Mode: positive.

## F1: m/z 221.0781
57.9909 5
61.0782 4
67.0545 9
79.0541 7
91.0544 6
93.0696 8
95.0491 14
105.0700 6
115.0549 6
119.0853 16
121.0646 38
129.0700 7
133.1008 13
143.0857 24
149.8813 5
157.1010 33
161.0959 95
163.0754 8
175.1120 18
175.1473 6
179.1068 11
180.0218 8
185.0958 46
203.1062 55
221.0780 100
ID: Tentative composition C10H14NaO4+. This scan alone may not settle the call. Observed at 10.7 min.

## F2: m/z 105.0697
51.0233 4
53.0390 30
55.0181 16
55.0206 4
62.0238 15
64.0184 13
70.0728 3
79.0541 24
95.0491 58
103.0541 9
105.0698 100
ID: The ion is C8H9+. Observed at 11.1 min.

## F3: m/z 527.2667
95.0856 7 C7H11+
107.0853 27 C8H11+
109.1010 6 C8H13+
131.0856 9 C10H11+
135.1170 8 C10H15+
147.1168 7 C11H15+
157.1013 8 C12H13+
163.1122 8 C11H15O+
173.0959 5 C12H13O+
175.1115 9 C12H15O+
183.1165 5 C14H15+
185.1322 10 C14H17+
197.1324 8 C15H17+
201.1271 6 C14H17O+
209.1327 8 C16H17+
211.1470 16 C16H19+
215.1429 5 C15H19O+
227.1422 8 C16H19O+
229.1588 21 C16H21O+
237.1637 11 C18H21+
251.1787 50 C19H23+
253.1945 29 C19H25+
255.1736 11 C18H23O+
269.1888 28 C19H25O+
271.2050 11 C19H27O+
349.1456 27 C19H25O4S+
351.1626 14 C19H27O4S+
367.1564 42 C19H27O5S+
369.1726 25 C19H29O5S+
375.2665 9
385.1701 6
393.2777 100
411.2882 94
429.2979 12 C27H41O4+ (loss of H2O4S)
491.2451 10 C27H39O6S+ (loss of 2 H2O)
509.2551 9 C27H41O7S+ (loss of H2O)
ID: Tentative composition C27H43O8S+. Likely class: Steroids and steroid derivatives. Observed at 10.8 min.

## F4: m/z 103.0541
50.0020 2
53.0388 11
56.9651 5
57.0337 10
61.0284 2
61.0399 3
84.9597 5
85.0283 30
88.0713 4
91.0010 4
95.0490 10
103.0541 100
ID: The ion is C8H7+. This scan alone may not settle the call. Observed at 10.5 min.

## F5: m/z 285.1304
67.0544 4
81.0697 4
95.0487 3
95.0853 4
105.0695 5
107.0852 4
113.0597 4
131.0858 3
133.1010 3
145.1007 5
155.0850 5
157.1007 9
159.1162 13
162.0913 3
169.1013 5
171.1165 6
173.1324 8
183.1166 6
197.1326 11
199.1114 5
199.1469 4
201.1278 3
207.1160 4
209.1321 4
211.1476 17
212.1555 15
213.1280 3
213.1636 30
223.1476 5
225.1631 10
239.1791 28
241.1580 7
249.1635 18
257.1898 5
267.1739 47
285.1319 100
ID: Tentative composition C12H22NaO6+. The call may need more than this one scan. Observed at 10.6 min.

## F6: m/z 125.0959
55.0181 11 C3H3O+ (loss of C5H10)
55.0545 44 C4H7+ (loss of C4H6O)
55.9346 10
56.9652 5
61.0110 5
67.0542 14 C5H7+ (loss of C3H6O)
69.0700 13 C5H9+ (loss of C3H4O)
79.0542 29 C6H7+ (loss of C2H6O)
81.0699 24 C6H9+ (loss of C2H4O)
83.0492 15 C5H7O+ (loss of C3H6)
84.0113 7
84.0442 11
84.9596 9
96.0681 6
97.0287 26
97.0648 10 C6H9O+ (loss of C2H4)
97.0762 14
97.1010 38 C7H13+ (loss of CO)
102.0219 62
107.0852 28 C8H11+ (loss of H2O)
108.0805 6
120.0321 32
125.0960 100 precursor
ID: The ion is C8H13O+. Observed at 10.3 min.

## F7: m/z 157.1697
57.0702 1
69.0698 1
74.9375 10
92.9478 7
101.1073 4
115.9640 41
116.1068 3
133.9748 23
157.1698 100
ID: Precursor loses C4H8 to 101.1073. Fragments with one fitting formula: 101.1073 C5H13N2+. Observed at 10.5 min.

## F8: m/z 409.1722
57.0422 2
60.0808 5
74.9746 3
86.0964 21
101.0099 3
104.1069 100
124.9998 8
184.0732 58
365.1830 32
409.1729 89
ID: Precursor loses CO2 to 365.1830. Fragments with one fitting formula: 104.1069 C5H14NO+, 86.0964 C5H12N+. Observed at 10.4 min.

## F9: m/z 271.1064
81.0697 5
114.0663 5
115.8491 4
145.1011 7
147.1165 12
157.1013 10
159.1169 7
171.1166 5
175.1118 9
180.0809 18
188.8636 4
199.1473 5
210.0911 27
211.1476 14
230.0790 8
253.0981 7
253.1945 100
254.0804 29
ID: Precursor loses NH3 to 254.0804. Fragments with one fitting formula: 157.1013 C12H13+, 147.1165 C11H15+, 145.1011 C11H13+, 81.0697 C6H9+. Observed at 10.4 min.

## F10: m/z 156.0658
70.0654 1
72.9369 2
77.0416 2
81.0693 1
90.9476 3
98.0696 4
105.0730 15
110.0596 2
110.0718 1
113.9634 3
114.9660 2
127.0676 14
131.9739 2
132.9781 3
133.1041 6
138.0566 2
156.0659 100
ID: Tentative composition C7H10NO3+. Another ion of the same compound would help confirm this. Observed at 10.6 min.

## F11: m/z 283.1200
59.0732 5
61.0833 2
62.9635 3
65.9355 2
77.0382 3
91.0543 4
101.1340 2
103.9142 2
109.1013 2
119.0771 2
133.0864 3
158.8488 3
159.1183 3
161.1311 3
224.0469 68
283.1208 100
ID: Precursor loses C3H9N to 224.0469. Formula candidates: C14H20ClN2O2+ (score 0.66, explains 55%). If right, neutral C14H19ClN2O2, [M+H]+. Assuming C14H20ClN2O2+: peaks explained: 224.0469 C11H11ClNO2+, 91.0543 C7H7+. Observed at 11.2 min.

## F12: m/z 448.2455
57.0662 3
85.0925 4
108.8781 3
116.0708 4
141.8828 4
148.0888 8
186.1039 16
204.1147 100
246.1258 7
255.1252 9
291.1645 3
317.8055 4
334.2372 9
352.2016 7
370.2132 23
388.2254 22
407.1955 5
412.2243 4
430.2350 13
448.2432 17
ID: Precursor loses H2O to 430.2350, C2H4O2 to 388.2254. Observed at 11.2 min.

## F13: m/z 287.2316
60.0810 8 C3H10N+
61.0843 3
85.0283 71 C4H5O2+
86.0315 23
97.1009 4
104.1067 3
125.0961 3
184.0735 2
184.1694 100 C11H22NO+
227.1274 6
228.1309 20
269.1885 3
ID: Tentative composition C15H31N2O3+. Another ion of the same compound would help confirm this. Observed at 11.1 min.

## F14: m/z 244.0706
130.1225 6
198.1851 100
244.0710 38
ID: Tentative composition C9H16ClNNaO3+. Another ion of the same compound would help confirm this. Some main peaks are unassigned, so the spectrum may be mixed. Observed at 10.9 min.

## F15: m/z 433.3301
52.0495 2
57.0701 4 C4H9+
71.0854 8 C5H11+
81.0698 8 C6H9+
85.1012 5 C6H13+
98.9845 2
99.0804 19 C6H11O+
109.1011 3 C8H13+
127.1113 7 C8H15O+
142.9391 2
149.0233 3 C8H5O3+
149.1320 3 C11H17+
167.0853 13 C13H11+
168.0884 16
184.0727 3 C9H12O4+•
251.1800 2
253.1940 8
269.1902 9
271.2052 9 C19H27O+
272.8697 2
299.2363 2 C21H31O+
305.2110 5 C19H29O3+
379.2988 6 C27H39O+ (loss of 3 H2O)
397.3068 6
415.3198 3 C27H43O3+ (loss of H2O)
433.3303 100 precursor
ID: Tentative composition C27H45O4+. Likely class: Steroids and steroid derivatives. Observed at 11.2 min.
Ranked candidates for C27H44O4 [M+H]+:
CC(CO)CCC1OC2CC3C4CC(=O)C5CC(O)CCC5(C)C4CCC3(C)C2C1C 0.21
C=C1C(=CC=C2CCCC3(C)C2CCC3C(C)C(O)CCC(C)(C)O)CC(O)CC1O 0.10
something else 0.69

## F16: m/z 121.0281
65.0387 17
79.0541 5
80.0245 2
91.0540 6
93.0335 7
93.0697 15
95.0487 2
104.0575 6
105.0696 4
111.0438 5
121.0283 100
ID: Tentatively Salicylic acid, O=C(O)c1ccccc1O (C7H6O3, [M+H-H2O]+). Observed at 10.3 min.

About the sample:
Organism or sample type: Homo sapiens
Method: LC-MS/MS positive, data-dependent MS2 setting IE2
Material: cord serum
Dataset: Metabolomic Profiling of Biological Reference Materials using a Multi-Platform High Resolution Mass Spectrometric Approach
